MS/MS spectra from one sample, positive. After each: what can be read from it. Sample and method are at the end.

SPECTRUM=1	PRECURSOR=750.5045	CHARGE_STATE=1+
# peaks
57.0705   300 = C4H9+
67.0548   400 = C5H7+
79.0547   316 = C6H7+
81.0703   317 = C6H9+
91.0545   426 = C7H7+
93.0702   247 = C7H9+
95.0858   318 = C7H11+
184.0731   660 = C5H15NO4P+
609.4858   999
610.4896   424
ID: Tentative composition C42H73NO8P+. Likely class: Glycerophospholipids. RT = 220 s

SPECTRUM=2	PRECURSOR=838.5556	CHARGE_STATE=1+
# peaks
60.0815   62 = C3H10N+
71.0735   57
86.0969   427 = C5H12N+
98.9845   36
104.1073   36
124.9999   225
146.9818   54 = C2H5NaO4P+
184.0733   999
185.0768   46
778.6053   32
ID: Tentative composition C44H82NNaO10P+. Likely class: Glycerophospholipids. Another ion of the same compound would help confirm this. RT = 199 s

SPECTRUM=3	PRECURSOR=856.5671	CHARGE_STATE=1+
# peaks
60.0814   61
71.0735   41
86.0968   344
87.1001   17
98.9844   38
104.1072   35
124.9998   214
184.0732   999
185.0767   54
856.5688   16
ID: By mass alone: 86.0968 C5H12N+, 60.0814 C3H10N+. Formula: undetermined. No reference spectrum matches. RT = 203 s

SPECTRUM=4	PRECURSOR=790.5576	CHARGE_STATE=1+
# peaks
60.0814   58 = C3H10N+
71.0735   34
86.0968   298 = C5H12N+
87.1001   28
98.9845   33
104.1073   28
124.9998   213 = C2H6O4P+
184.0732   999 = C5H15NO4P+
185.0767   98
186.0776   16
ID: A weak lead: PC 34:2;O2, C42H80NO10P, [M+H]+. RT = 197 s

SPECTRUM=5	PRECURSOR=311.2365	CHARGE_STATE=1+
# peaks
67.0548   95 = C5H7+
69.0705   92 = C5H9+
81.0703   128 = C6H9+
95.0858   102 = C7H11+
131.0855   135 = C10H11+
159.0804   154 = C11H11O+
169.1012   95 = C13H13+
171.1167   87 = C13H15+
293.2260   279 = C22H29+ (H2O lost)
311.2362   999 = C22H31O+ precursor
ID: A weak lead: FA 22:6, C22H32O2, [M+H-H2O]+. RT = 207 s

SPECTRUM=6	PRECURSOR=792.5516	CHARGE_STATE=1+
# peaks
60.0814   63 = C3H10N+
67.0548   72 = C5H7+
81.0704   63 = C6H9+
86.0968   311 = C5H12N+
91.0546   87 = C7H7+
124.9998   227 = C2H6O4P+
184.0732   999 = C5H15NO4P+
185.0768   97
651.5333   131
652.5372   62
ID: Tentative composition C45H79NO8P+. Likely class: Glycerophospholipids. RT = 220 s

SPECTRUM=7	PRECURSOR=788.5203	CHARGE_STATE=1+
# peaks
60.0814   62 = C3H10N+
67.0548   94 = C5H7+
79.0547   55 = C6H7+
81.0703   75 = C6H9+
86.0968   293 = C5H12N+
91.0545   72 = C7H7+
124.9998   213 = C2H6O4P+
184.0731   999 = C5H15NO4P+
647.5020   139
648.5059   56
ID: Tentative composition C45H75NO8P+. This scan alone may not settle the call. RT = 220 s

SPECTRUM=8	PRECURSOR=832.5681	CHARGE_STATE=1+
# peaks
60.0814   56 = C3H10N+
71.0735   34
86.0968   307 = C5H12N+
87.1001   16
98.9845   32
104.1072   25
124.9999   213 = C2H6O4P+
184.0732   999 = C5H15NO4P+
185.0768   55
832.5684   20 = C44H83NO11P+ precursor
ID: Tentative composition C44H83NO11P+. Likely class: Glycerophospholipids. RT = 206 s

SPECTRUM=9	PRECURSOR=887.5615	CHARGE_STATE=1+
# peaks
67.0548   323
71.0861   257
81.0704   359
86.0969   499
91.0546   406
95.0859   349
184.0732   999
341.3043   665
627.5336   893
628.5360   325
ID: By mass alone: 95.0859 C7H11+, 91.0546 C7H7+, 86.0969 C5H12N+, 81.0704 C6H9+, 71.0861 C5H11+, 67.0548 C5H7+. Commonly read as 91.0546 (benzyl or tropylium), though other structures fit. Formula: undetermined. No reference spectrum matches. RT = 215 s

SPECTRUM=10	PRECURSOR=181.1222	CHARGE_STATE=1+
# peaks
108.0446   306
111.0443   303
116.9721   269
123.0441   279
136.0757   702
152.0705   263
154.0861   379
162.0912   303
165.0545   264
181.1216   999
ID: By mass alone: 123.0441 C7H7O2+, 111.0443 C6H7O2+, 108.0446 C6H6NO+. Formula: undetermined. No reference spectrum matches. RT = 205 s

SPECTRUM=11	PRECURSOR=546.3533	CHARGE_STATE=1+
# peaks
60.0814   112 = C3H10N+
86.0968   459 = C5H12N+
104.1073   999 = C5H14NO+
124.9998   191
146.9817   130 = C2H5NaO4P+
184.0732   749
185.0769   114
361.2728   110
487.2788   256 = C23H45NaO7P+ (C3H9N lost)
546.3522   233 = C26H54NNaO7P+ precursor
ID: Probably LPC 18:0, C26H54NO7P, as [M+Na]+. RT = 204 s

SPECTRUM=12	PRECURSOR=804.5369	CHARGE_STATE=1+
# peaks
60.0814   64 = C3H10N+
71.0735   34
86.0968   337 = C5H12N+
87.1000   22
98.9844   38
104.1072   26
124.9998   231 = C2H6O4P+
184.0732   999 = C5H15NO4P+
185.0767   75
804.5362   17 = C42H79NO11P+ precursor
ID: [M+H]+ of C42H78NO11P; a weak lead is CCCCCCCCCCCCCC(=O)OCC(COP(=O)([O-])OCC[N+](C)(C)C)OC(=O)CCCC=CCC1C(O)CC(O)C1C=CC(O)CCCCC or something close to it. Likely class: Glycerophospholipids. Another ion of the same compound would help confirm this. RT = 198 s

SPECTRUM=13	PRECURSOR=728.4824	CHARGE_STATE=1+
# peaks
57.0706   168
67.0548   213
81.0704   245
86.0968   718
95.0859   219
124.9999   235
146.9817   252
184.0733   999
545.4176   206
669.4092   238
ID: Mass differences fit C3H9N to 669.4092. By mass alone: 95.0859 C7H11+, 86.0968 C5H12N+, 81.0704 C6H9+, 67.0548 C5H7+, 57.0706 C4H9+. Ranked ion formulas (unconfirmed): C37H72NNaO9P+ (97% of fragment height). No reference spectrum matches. RT = 200 s

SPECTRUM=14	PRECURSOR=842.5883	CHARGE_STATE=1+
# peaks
60.0814   57 = C3H10N+
71.0735   44
86.0968   351 = C5H12N+
87.1001   17
98.9844   35
104.1072   30
124.9998   226 = C2H6O4P+
184.0732   999 = C5H15NO4P+
185.0768   45
785.4690   15
ID: A weak lead: PC 38:4;O2, C46H84NO10P, [M+H]+. RT = 211 s

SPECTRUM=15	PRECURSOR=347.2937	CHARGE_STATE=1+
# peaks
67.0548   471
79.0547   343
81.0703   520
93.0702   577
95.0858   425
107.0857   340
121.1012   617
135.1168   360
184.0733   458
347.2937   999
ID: By mass alone: 135.1168 C10H15+, 121.1012 C9H13+, 107.0857 C8H11+, 95.0858 C7H11+, 93.0702 C7H9+, 81.0703 C6H9+, 79.0547 C6H7+, 67.0548 C5H7+. Formula: undetermined. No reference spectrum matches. RT = 218 s

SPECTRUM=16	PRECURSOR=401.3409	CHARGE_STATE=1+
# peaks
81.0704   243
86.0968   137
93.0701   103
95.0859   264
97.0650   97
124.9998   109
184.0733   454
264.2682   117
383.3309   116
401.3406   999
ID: Mass differences fit H2O to 383.3309. By mass alone: 97.0650 C6H9O+, 95.0859 C7H11+, 93.0701 C7H9+, 86.0968 C5H12N+, 81.0704 C6H9+. Formula: undetermined. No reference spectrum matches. RT = 207 s

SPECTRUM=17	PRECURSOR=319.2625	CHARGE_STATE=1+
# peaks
67.0548   461 = C5H7+
79.0547   251 = C6H7+
81.0703   567 = C6H9+
91.0545   233 = C7H7+
93.0702   436 = C7H9+
95.0858   475 = C7H11+
107.0856   246 = C8H11+
119.0856   229 = C9H11+
121.1013   302 = C9H13+
319.2622   999 = C21H35O2+ precursor
ID: A weak lead: FA 20:3;O methyl ester, C21H36O3, [M+H-H2O]+. RT = 220 s

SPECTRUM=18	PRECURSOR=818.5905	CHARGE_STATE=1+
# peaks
60.0815   59 = C3H10N+
71.0736   33
86.0969   300 = C5H12N+
87.1001   32
98.9845   37
104.1073   28
124.9999   221 = C2H6O4P+
184.0733   999 = C5H15NO4P+
185.0768   112
186.0778   23
ID: A weak lead: PC 36:2;O2, C44H84NO10P, [M+H]+. RT = 205 s

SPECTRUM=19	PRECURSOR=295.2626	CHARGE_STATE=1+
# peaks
55.0549   616 = C4H7+
67.0548   665 = C5H7+
69.0705   976 = C5H9+
81.0703   999 = C6H9+
83.0860   726 = C6H11+
95.0859   984 = C7H11+
97.1015   552 = C7H13+
109.1014   493 = C8H13+
245.2258   816 = C18H29+ (CH6O2 lost)
263.2364   800 = C18H31O+ (CH4O lost)
ID: A weak lead: FA 18:1;O methyl ester, C19H36O3, [M+H-H2O]+. RT = 212 s

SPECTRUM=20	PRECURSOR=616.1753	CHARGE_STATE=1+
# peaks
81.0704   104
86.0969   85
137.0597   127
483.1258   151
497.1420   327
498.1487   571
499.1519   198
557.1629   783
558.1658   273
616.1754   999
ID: By mass alone: 86.0969 C5H12N+, 81.0704 C6H9+. Formula: undetermined. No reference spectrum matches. RT = 201 s

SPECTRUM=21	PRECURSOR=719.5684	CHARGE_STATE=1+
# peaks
60.0814   59 = C3H10N+
71.0735   31
86.0968   284 = C5H12N+
95.0859   27
98.9845   32
104.1072   33
124.9998   207 = C2H6O4P+
184.0732   999 = C5H15NO4P+
185.0767   43
577.5172   59
ID: C39H80N2O7P+; most likely C39H79N2O7P as [M+H]+. No structure assigned. RT = 217 s

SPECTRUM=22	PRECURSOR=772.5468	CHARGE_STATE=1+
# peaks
60.0815   64 = C3H10N+
67.0549   19
71.0735   35
81.0703   19
86.0969   334 = C5H12N+
98.9845   33
104.1072   27
124.9999   220 = C2H6O4P+
184.0732   999 = C5H15NO4P+
185.0768   37
ID: Probably PC 34:3;O, C42H78NO9P, as [M+H]+. RT = 208 s

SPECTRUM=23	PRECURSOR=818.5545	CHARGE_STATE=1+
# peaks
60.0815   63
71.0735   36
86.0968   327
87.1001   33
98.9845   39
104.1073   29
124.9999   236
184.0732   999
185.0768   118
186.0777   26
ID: By mass alone: 86.0968 C5H12N+, 60.0815 C3H10N+. Formula: undetermined. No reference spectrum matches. RT = 198 s

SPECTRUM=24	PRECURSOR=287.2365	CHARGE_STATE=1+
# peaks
91.0546   174 = C7H7+
105.0701   659 = C8H9+
117.0700   188 = C9H9+
119.0856   133 = C9H11+
129.0699   142 = C10H9+
131.0855   323 = C10H11+
157.1011   142 = C12H13+
171.1166   170 = C13H15+
269.2257   343
287.2363   999 = C20H31O+ precursor
ID: C20H31O+; most likely C20H32O2 as [M+H-H2O]+. No structure assigned. RT = 210 s

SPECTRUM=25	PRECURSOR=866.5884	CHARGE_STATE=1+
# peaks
70.0657   21
71.0735   46
86.0968   369 = C5H12N+
98.9845   38
104.1073   31
124.9999   230 = C2H6O4P+
146.9817   19
184.0732   999 = C5H15NO4P+
185.0768   48
866.5873   16 = C48H85NO10P+ precursor
ID: A weak lead: PC 40:6;O2, C48H84NO10P, [M+H]+. RT = 215 s

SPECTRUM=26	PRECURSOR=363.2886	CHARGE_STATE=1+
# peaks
55.0549   46 = C4H7+
67.0548   55 = C5H7+
69.0704   77 = C5H9+
81.0703   103 = C6H9+
95.0859   94 = C7H11+
109.0650   148 = C7H9O+
123.0805   404 = C8H11O+
179.1429   625 = C12H19O+
180.1462   75
363.2887   999 = C23H39O3+ precursor
ID: [M+H]+ of C23H38O3; a weak lead is methyl 11-(3,4-dimethyl-5-pentylfuran-2-yl)undec-10-enoate, CCCCCc1oc(C=CCCCCCCCCC(=O)OC)c(C)c1C or something close to it. Likely class: Fatty Acyls. RT = 198 s.
Candidates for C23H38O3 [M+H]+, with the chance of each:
- methyl 11-(3,4-dimethyl-5-pentylfuran-2-yl)undec-10-enoate, CCCCCc1oc(C=CCCCCCCCCC(=O)OC)c(C)c1C, p=0.57
- other, p=0.43

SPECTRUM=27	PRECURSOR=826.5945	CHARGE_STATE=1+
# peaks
60.0814   62 = C3H10N+
71.0735   39
86.0968   349 = C5H12N+
98.9844   38
104.1073   28
124.9998   220 = C2H6O4P+
146.9816   31
184.0732   999 = C5H15NO4P+
185.0766   52
643.4682   27
ID: C46H85NO9P+; most likely C46H84NO9P as [M+H]+. No structure assigned. Likely class: Glycerophospholipids. RT = 220 s

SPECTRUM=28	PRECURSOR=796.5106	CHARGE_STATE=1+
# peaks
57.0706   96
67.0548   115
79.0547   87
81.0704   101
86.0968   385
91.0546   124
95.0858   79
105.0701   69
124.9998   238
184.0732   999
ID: By mass alone: 105.0701 C8H9+, 95.0858 C7H11+, 91.0546 C7H7+, 86.0968 C5H12N+, 81.0704 C6H9+, 79.0547 C6H7+, 67.0548 C5H7+, 57.0706 C4H9+. Formula: undetermined. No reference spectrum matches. RT = 200 s

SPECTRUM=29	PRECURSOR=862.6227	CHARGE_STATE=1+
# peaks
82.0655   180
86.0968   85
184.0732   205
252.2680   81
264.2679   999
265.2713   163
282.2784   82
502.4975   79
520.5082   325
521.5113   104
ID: Probably Hex2Cer 34:1;O2, C46H87NO13, as [M+H]+. RT = 217 s

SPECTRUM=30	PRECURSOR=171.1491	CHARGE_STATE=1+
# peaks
68.0501   279 = C4H6N+
72.0450   388 = C3H6NO+ (C6H13N lost)
84.0448   451 = C4H6NO+ (C5H13N lost)
86.0968   603 = C5H12N+ (C4H7NO lost)
89.0713   320 = C3H9N2O+ (C6H10 lost)
92.0498   193 = C6H6N+ (C3H13NO lost)
93.0576   275 = C6H7N+•
114.0551   999
130.0499   320
171.1490   411 = C9H19N2O+ precursor
ID: Tentative composition C9H19N2O+. Possibly formed in the source. RT = 213 s

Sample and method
Sample origin: Mus musculus
MS platform: Q Exactive Plus
Strain: C3H/HeJ
Method: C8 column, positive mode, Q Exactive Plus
Health: acute Chagas disease
Material: liver
Time: 17 days after infection
Treatment: infected, vehicle (water)
Project: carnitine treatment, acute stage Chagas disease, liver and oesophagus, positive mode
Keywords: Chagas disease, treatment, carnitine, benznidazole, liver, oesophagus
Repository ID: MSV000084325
